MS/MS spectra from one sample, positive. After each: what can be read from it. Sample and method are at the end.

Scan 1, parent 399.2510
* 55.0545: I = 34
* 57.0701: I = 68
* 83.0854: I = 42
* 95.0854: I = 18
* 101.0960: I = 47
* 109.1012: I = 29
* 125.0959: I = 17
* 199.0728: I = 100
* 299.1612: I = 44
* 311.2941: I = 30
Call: Likely Tri(butoxyethyl)phosphate, CCCCOCCOP(=O)(OCCOCCCC)OCCOCCCC (C18H39O7P, [M+H]+). Likely class: Organic phosphoric acids and derivatives. Estimated probability 0.75. It comes off at 8.2 min.
Peaks:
  299.1612 C12H28O6P+ (loss of C6H12O)
  199.0728 C6H16O5P+
  109.1012 C8H13+
  101.0960 C6H13O+
  95.0854 C7H11+
  83.0854 C6H11+
  57.0701 C4H9+
  55.0545 C4H7+
Ranked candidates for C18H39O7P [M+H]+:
  Tri(butoxyethyl)phosphate, CCCCOCCOP(=O)(OCCOCCCC)OCCOCCCC (0.75)
  none of these (0.25)

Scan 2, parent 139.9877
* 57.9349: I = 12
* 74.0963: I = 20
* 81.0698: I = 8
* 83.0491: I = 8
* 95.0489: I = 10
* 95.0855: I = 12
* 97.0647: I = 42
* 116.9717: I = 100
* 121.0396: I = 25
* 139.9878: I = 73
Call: Reads as inorganic or metal-containing ion. A better scan would help confirm this. Estimated probability 0.78. It comes off at 8.2 min.

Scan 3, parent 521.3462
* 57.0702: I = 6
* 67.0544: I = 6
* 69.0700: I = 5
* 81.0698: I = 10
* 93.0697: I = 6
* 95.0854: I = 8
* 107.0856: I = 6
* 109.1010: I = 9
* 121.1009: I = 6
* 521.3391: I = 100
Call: Fragments with one fitting formula: 109.1010 C8H13+, 107.0856 C8H11+, 95.0854 C7H11+, 93.0697 C7H9+, 81.0698 C6H9+, 69.0700 C5H9+, 67.0544 C5H7+, 57.0702 C4H9+. No confident formula. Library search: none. It comes off at 8.2 min.

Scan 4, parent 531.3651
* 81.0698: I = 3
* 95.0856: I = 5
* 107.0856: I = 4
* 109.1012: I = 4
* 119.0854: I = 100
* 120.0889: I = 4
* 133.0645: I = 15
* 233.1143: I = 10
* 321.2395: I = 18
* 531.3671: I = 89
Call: Best ion formula, uncertain: C30H52NaO6+. Estimated probability 0.51. It comes off at 8.2 min.
Peaks:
  531.3671 C30H52NaO6+ (precursor)
  321.2395 C18H34NaO3+
  233.1143 C12H18NaO3+
  133.0645 C9H9O+
  119.0854 C9H11+
  109.1012 C8H13+
  107.0856 C8H11+
  95.0856 C7H11+

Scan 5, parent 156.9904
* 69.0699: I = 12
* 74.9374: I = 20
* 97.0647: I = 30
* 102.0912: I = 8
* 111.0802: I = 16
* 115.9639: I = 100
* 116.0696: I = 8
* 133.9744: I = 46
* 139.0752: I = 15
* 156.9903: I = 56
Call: No confident formula. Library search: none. It comes off at 8.3 min.

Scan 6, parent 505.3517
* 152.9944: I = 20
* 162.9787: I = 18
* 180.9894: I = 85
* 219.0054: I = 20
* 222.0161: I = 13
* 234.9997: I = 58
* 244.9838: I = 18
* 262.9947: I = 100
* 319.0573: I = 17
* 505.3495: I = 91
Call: No confident formula. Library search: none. It comes off at 8.3 min.

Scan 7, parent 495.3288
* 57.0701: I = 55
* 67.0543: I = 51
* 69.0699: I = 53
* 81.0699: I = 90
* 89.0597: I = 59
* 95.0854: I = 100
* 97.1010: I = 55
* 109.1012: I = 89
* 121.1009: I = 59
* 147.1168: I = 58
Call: Fragments with one fitting formula: 147.1168 C11H15+, 109.1012 C8H13+, 97.1010 C7H13+, 95.0854 C7H11+, 89.0597 C4H9O2+, 81.0699 C6H9+, 69.0699 C5H9+, 67.0543 C5H7+, 57.0701 C4H9+. Often a marker: 89.0597 (polyethylene glycol unit); isomers are possible. Ranked ion formulas (unconfirmed): C26H48NaO7+ 0.12. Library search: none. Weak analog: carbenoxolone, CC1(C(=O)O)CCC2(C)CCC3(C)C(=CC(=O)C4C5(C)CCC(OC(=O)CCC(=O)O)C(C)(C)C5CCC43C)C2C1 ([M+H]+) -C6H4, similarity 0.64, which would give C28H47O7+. It comes off at 8.3 min.

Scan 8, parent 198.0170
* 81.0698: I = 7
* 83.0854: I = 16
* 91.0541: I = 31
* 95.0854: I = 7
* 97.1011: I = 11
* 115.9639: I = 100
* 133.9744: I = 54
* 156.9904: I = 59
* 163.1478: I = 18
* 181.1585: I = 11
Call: No confident formula. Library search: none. It comes off at 8.3 min.

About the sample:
Source given for the study: built environment
Mass spectrometer: Q Exactive
Preparation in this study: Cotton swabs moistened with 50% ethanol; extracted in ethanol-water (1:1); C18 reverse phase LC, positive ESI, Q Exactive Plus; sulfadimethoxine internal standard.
Method: C18 positive ESI Q Exactive Plus
Extract: 50% ethanol
Title: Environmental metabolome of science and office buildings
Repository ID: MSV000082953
